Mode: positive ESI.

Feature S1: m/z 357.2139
DOMINANT (> 33 %): 245.1136 [C10H17N2O5+] / 357.2136 [precursor] / 129.1024 / 240.1346 [C11H18N3O3+]
INTERMEDIATE (8–33 %): 209.1287 [C11H17N2O2+] / 147.1130 [C6H15N2O2+] / 258.1452 [C11H20N3O4+] / 153.1388 [C9H17N2+] / 181.1338 [C10H17N2O+] / 130.0864 [C6H12NO2+] / 244.1295 [C10H18N3O4+] / 222.1240 [C11H16N3O2+] / 211.1080 [C10H15N2O3+] / 183.1495 [C10H19N2O+] / 211.1444 [C11H19N2O2+]
MINOR (≤ 8 %): 339.2034 [C16H27N4O4+] / 259.1293 [C11H19N2O5+] / 224.0779
Ion C16H29N4O5+, likely [M+H]+ of C16H28N4O5; structure open. Confidence 0.71. Retention time: 38 s.

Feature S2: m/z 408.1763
DOMINANT (> 33 %): 245.1135 [C10H17N2O5+]
INTERMEDIATE (8–33 %): 233.1288 [C13H17N2O2+] / 136.0758 [C8H10NO+] / 408.1766 [precursor] / 261.1237 [C14H17N2O3+] / 129.1024
MINOR (≤ 8 %): 199.1078 [C9H15N2O3+] / 227.1029 [C10H15N2O4+] / 246.1174 / 148.0606 [C5H10NO4+] / 156.0771 / 324.1560 / 130.0864 / 293.1134 / 130.0499 / 102.0551 / 128.0707
[M+H]+ of C19H25N3O7; a weak lead is Tyr-Pro-Glu, NC(Cc1ccc(O)cc1)C(=O)N1CCCC1C(=O)NC(CCC(=O)O)C(=O)O or something close to it. Confidence 0.52. Retention time: 39 s.
Possible structures for C19H25N3O7 [M+H]+ (probability): Tyr-Pro-Glu, NC(Cc1ccc(O)cc1)C(=O)N1CCCC1C(=O)NC(CCC(=O)O)C(=O)O, p=34% | not listed, p=66%

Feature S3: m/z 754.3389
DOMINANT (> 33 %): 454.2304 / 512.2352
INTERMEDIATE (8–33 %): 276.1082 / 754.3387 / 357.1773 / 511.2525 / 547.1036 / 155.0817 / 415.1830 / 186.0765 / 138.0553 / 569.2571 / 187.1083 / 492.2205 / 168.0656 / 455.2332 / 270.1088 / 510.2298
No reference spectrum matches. No confident formula. Small ions: 168.0656 C8H10NO3+, 155.0817 C7H11N2O2+, 138.0553 C7H8NO2+. Retention time: 40 s.

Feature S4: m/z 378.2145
DOMINANT (> 33 %): 378.2153 [precursor] / 247.1194 [C12H15N4O2+] / 219.1245 [C11H15N4O+] / 281.1612 [C13H21N4O3+] / 360.2043 [C18H26N5O3+]
INTERMEDIATE (8–33 %): 191.1294 [C10H15N4+] / 129.1024 / 122.0714 [C6H8N3+] / 110.0714 [C5H8N3+] / 265.1301 [C12H17N4O3+] / 201.1237 [C9H17N2O3+] / 293.1502 [C15H21N2O4+] / 130.0865 [C6H12NO2+] / 341.1709 / 223.1445 [C12H19N2O2+] / 202.1274 / 244.0823 / 148.0607 [C5H10NO4+]
Tentative composition C18H28N5O4+. Confidence 0.89. Retention time: 40 s.

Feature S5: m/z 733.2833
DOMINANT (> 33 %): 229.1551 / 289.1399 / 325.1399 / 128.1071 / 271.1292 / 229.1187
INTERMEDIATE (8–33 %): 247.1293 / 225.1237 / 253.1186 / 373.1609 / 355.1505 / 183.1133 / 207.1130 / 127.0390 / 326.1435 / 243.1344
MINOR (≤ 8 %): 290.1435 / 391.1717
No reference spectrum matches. Formula candidates: C35H45N2O15+ 0.08. Small ions: 128.1071 C7H14NO+, 127.0390 C6H7O3+. Retention time: 45 s.

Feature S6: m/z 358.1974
DOMINANT (> 33 %): 245.1135 [C10H17N2O5+]
INTERMEDIATE (8–33 %): 183.1494 [C10H19N2O+] / 211.1443 [C11H19N2O2+] / 358.1979 [precursor]
MINOR (≤ 8 %): 129.1023 / 246.1170 / 268.0794 / 261.1449 [C11H21N2O5+] / 148.0606 [C5H10NO4+] / 209.0923 / 226.1190 / 184.1528 / 166.0865 / 244.1296 / 189.0871
[M+H]+ of C16H27N3O6; a weak lead is Ile-Pro-Glu, CCC(C)C(N)C(=O)N1CCCC1C(=O)NC(CCC(=O)O)C(=O)O or something close to it. Confidence 0.52. Retention time: 46 s.
Possible structures for C16H27N3O6 [M+H]+ (probability): Ile-Pro-Glu, CCC(C)C(N)C(=O)N1CCCC1C(=O)NC(CCC(=O)O)C(=O)O, p=16% | Leu-Pro-Glu, CC(C)CC(N)C(=O)N1CCCC1C(=O)NC(CCC(=O)O)C(=O)O, p=10% | not listed, p=74%

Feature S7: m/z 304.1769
DOMINANT (> 33 %): 304.1771 [precursor] / 245.1287 [C14H17N2O2+]
INTERMEDIATE (8–33 %): 287.1505 [C15H19N4O2+]
MINOR (≤ 8 %): 244.1447 [C14H18N3O+] / 246.1322 / 217.1338 [C13H17N2O+] / 132.1020 [C6H14NO2+] / 240.1344 / 128.1071 / 173.0558 / 288.1541 / 208.0969 / 216.1499 / 262.1553 / 145.0609 / 120.0809
[M+H]+ of C15H21N5O2; a weak lead is N=C(N)NCCCC1NC(=O)C(Cc2ccccc2)NC1=O or something close to it. Confidence 0.64. Retention time: 47 s.
Possible structures for C15H21N5O2 [M+H]+ (probability): N=C(N)NCCCC1NC(=O)C(Cc2ccccc2)NC1=O, p=64% | not listed, p=36%

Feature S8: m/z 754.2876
DOMINANT (> 33 %): 276.1081 [C11H18NO7+] / 186.0763 [C8H12NO4+] / 138.0551 [C7H8NO2+]
INTERMEDIATE (8–33 %): 126.0551 [C6H8NO2+] / 168.0657 [C8H10NO3+] / 454.2305 [C22H34N2O8+•]
MINOR (≤ 8 %): 277.1117 / 144.0656 [C6H10NO3+] / 204.0870 [C8H14NO5+] / 294.1183 / 187.0797 / 511.2513 / 479.1876
[M+H-H2O]+ of C30H49N3O20; a weak lead is CC(=O)NC1C(OC2C(CO)OC(O)C(NC(C)=O)C2OC(C)C(=O)O)OC(CO)C(OC2OC(CO)C(O)C(OC(C)C(=O)O)C2NC(C)=O)C1O or something close to it. Likely class: Organooxygen compounds. Confidence 0.52. Retention time: 47 s.
Possible structures for C30H49N3O20 [M+H-H2O]+ (probability): CC(=O)NC1C(OC2C(CO)OC(O)C(NC(C)=O)C2OC(C)C(=O)O)OC(CO)C(OC2OC(CO)C(O)C(OC(C)C(=O)O)C2NC(C)=O)C1O, p=23% | not listed, p=77%

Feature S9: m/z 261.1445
DOMINANT (> 33 %): 197.1286 [C10H17N2O2+] / 132.1021 [C6H14NO2+] / 243.1342 [C11H19N2O4+]
INTERMEDIATE (8–33 %): 148.0606 [C5H10NO4+] / 261.1447 [precursor] / 225.1237 [C11H17N2O3+]
MINOR (≤ 8 %): 129.0660 [C5H9N2O2+] / 141.0659 [C6H9N2O2+] / 198.1321 / 102.0551 [C4H8NO2+] / 197.0926 [C9H13N2O3+] / 195.0767 / 130.0501 / 244.1388 / 167.0816 / 215.1395
[M+H]+ of C11H20N2O5; a weak lead is Glu-Leu, CC(C)CC(NC(=O)C(N)CCC(=O)O)C(=O)O or something close to it. Likely class: Carboxylic acids and derivatives. Confidence 0.50. Retention time: 49 s.
Possible structures for C11H20N2O5 [M+H]+ (probability): Glu-Leu, CC(C)CC(NC(=O)C(N)CCC(=O)O)C(=O)O, p=34% | glutamylisoleucine, CCC(C)C(NC(=O)C(N)CCC(=O)O)C(=O)O, p=5% | not listed, p=61%

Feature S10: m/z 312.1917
DOMINANT (> 33 %): 213.1236 [C10H17N2O3+] / 192.1021 [C11H14NO2+] / 266.1390 [C14H20NO4+] / 197.1286 [C10H17N2O2+] / 169.1338 [C9H17N2O+]
INTERMEDIATE (8–33 %): 146.0966 [C10H12N+] / 312.1922 [precursor] / 136.0758 [C8H10NO+] / 103.0391 [C4H7O3+] / 116.0707 [C5H10NO2+] / 248.1284 [C14H18NO3+]
MINOR (≤ 8 %): 156.0770 [C6H10N3O2+] / 110.0714 [C5H8N3+] / 120.0809 / 193.1055 / 214.1270 / 289.0483 / 267.1432
Likely Val-pro-pro, CC(C)C(N)C(=O)N1CCCC1C(=O)N1CCCC1C(=O)O or a close isomer (C15H25N3O4, [M+H]+). Likely class: Polypeptides. Confidence 0.82. Retention time: 54 s.
Possible structures for C15H25N3O4 [M+H]+ (probability): Val-pro-pro, CC(C)C(N)C(=O)N1CCCC1C(=O)N1CCCC1C(=O)O, p=20% | not listed, p=80%

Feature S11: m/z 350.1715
DOMINANT (> 33 %): 237.0873 [C11H13N2O4+] / 146.0602 [C9H8NO+] / 279.1342 [C14H19N2O4+]
INTERMEDIATE (8–33 %): 175.0867 [C10H11N2O+] / 141.1024 [C7H13N2O+] / 116.0707 [C5H10NO2+] / 158.0603 [C10H8NO+] / 219.0767 [C11H11N2O3+] / 285.0761 / 350.1704 [precursor] / 189.0869 [C7H13N2O4+] / 173.1286 [C8H17N2O2+] / 129.1023 / 143.0816 [C6H11N2O2+] / 207.1131 [C11H15N2O2+] / 169.0975 [C8H13N2O2+] / 120.0809 / 136.0757 [C8H10NO+]
Tentative composition C17H24N3O5+. Confidence 0.60. Retention time: 54 s.

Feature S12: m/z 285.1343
DOMINANT (> 33 %): 285.1349 [precursor]
INTERMEDIATE (8–33 %): 257.1400 [C14H17N4O+] / 110.0714 [C5H8N3+] / 212.1184 [C13H14N3+] / 166.0613 [C7H8N3O2+]
MINOR (≤ 8 %): 268.1084 [C15H14N3O2+] / 120.0809 / 244.9512 / 240.1132 [C14H14N3O+] / 258.1439 / 138.0664 [C6H8N3O+] / 155.0817 [C7H11N2O2+] / 213.1223 / 132.1021 / 173.0923 / 197.0922 / 127.0868 [C6H11N2O+] / 197.1286
[M+H]+ of C15H16N4O2; a weak lead is CYCLO(-HIS-PHE), O=C1NC(Cc2cnc[nH]2)C(=O)NC1Cc1ccccc1 or something close to it. Likely class: Carboxylic acids and derivatives. Confidence 0.65. Retention time: 54 s.
Possible structures (probability): CYCLO(-HIS-PHE), O=C1NC(Cc2cnc[nH]2)C(=O)NC1Cc1ccccc1 as [M+H]+, p=65% | Phe-his, NC(Cc1ccccc1)C(=O)NC(Cc1cnc[nH]1)C(=O)O as [M+H-H2O]+, p=7% | not listed, p=28%

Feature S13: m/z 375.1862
DOMINANT (> 33 %): 357.1775 [C15H25N4O6+] / 244.0931 [C9H14N3O5+] / 226.0825 [C9H12N3O4+] / 133.0609 [C4H9N2O3+] / 132.1021 [C6H14NO2+] / 294.1452 [C14H20N3O4+] / 201.1235 [C9H17N2O3+] / 312.1554 [C14H22N3O5+] / 216.0982 [C8H14N3O4+] / 129.0660 [C5H9N2O2+] / 247.1293 [C10H19N2O5+]
INTERMEDIATE (8–33 %): 217.0822 [C8H13N2O5+] / 129.1023 / 227.0665 [C9H11N2O5+] / 199.0715 [C8H11N2O4+] / 181.0610 [C8H9N2O3+] / 130.0864 [C6H12NO2+] / 198.0876 [C8H12N3O3+]
[M+H]+ of C15H26N4O7; a weak lead is Glu-Asn-Ile, CCC(C)C(NC(=O)C(CC(N)=O)NC(=O)C(N)CCC(=O)O)C(=O)O or something close to it. Confidence 0.50. Retention time: 55 s.

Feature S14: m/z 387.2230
DOMINANT (> 33 %): 343.2343 [C16H31N4O4+] / 326.2077 [C16H28N3O4+] / 155.1180 [C8H15N2O+]
INTERMEDIATE (8–33 %): 110.0965 [C7H12N+] / 127.1231 [C7H15N2+] / 129.1023 / 230.1502 [C10H20N3O3+] / 213.1236 [C10H17N2O3+] / 212.1395 [C10H18N3O2+] / 344.2375 / 155.0816 [C7H11N2O2+] / 167.0818 [C8H11N2O2+] / 195.1131 [C10H15N2O2+] / 215.1394 [C10H19N2O3+]
MINOR (≤ 8 %): 175.1193 [C6H15N4O2+] / 116.0707 [C5H10NO2+] / 187.1079 [C8H15N2O3+] / 167.1182 [C9H15N2O+]
Ion C17H31N4O6+, likely [M+H]+ of C17H30N4O6; structure open. Confidence 0.87. Retention time: 62 s.

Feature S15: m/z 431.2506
DOMINANT (> 33 %): 129.1023 / 239.1393 [C12H19N2O3+] / 188.0708 [C11H10NO2+] / 261.1447 [C11H21N2O5+] / 171.1131 [C8H15N2O2+] / 212.1397 [C10H18N3O2+] / 431.2501 [precursor] / 387.2605 [C18H35N4O5+] / 221.1289 [C12H17N2O2+] / 284.1971 [C14H26N3O3+]
INTERMEDIATE (8–33 %): 155.1180 [C8H15N2O+] / 260.1245 [C10H18N3O5+] / 242.1502 [C11H20N3O3+] / 274.1764 [C12H24N3O4+] / 266.1867 [C14H24N3O2+] / 205.0975 [C11H13N2O2+] / 243.1344 [C11H19N2O4+] / 185.1651 [C10H21N2O+]
Ion C19H35N4O7+, likely [M+H]+ of C19H34N4O7; structure open. Confidence 0.79. Retention time: 64 s.

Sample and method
Organism or sample type: Bacillus sp. BK100
Instrument: Q Exactive
Run details: medium: R2A; material: culture supernatant; extract: methanol-water (1:1); strain: Bacillus sp. BK100; method: C18 reverse phase, positive mode, Q Exactive
Project: Populus trees 153 microbial isolates
Accession: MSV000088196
